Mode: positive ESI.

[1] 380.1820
* 84.044[43] [C4H6NO+]
* 120.080[1000] [C8H10N+]
* 121.083[111]
* 150.095[40]
* 156.078[33]
* 163.035[52] [C4H7N2O5+]
* 165.051[46]
* 199.057[56]
* 213.122[38]
* 219.147[175]
* 233.114[49] [C9H17N2O5+]
* 234.065[47]
* 235.108[86] [C12H15N2O3+]
* 280.123[80]
What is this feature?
[M+H]+ of C18H25N3O6; a weak lead is Asp-Val-Phe, CC(C)C(NC(=O)C(N)CC(=O)O)C(=O)NC(Cc1ccccc1)C(=O)O or something close to it. Retention time: 83 s.

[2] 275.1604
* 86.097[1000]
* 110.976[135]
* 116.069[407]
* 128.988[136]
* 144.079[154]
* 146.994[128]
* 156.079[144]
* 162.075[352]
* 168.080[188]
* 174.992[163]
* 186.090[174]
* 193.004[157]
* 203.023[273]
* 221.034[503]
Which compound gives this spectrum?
Best ion formula, uncertain: C12H23N2O5+. Retention time: 91 s.

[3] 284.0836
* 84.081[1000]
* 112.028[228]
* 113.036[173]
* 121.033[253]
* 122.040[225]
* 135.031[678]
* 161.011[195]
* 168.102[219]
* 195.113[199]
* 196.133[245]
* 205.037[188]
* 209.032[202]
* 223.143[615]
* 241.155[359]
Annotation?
Likely calcium adduct ion: CaC8H22NO5S+. Retention time: 75 s.

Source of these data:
Source given for the study: food fermentation metagenome
Mass spectrometer: maXis
Preparation in this study: Ethanol extraction of fermented liquids; C18 reversed-phase UHPLC, Bruker maXis Impact, positive polarity LC-MS/MS.
This injection: extract: ethanol; setting: beverage; food ontology: cabernet sauvignon, red; method: C18 RP-UHPLC, positive mode, maXis Impact; material: Wine_table_red
Study: GFOP - Food - Plate3 fermentedLQ
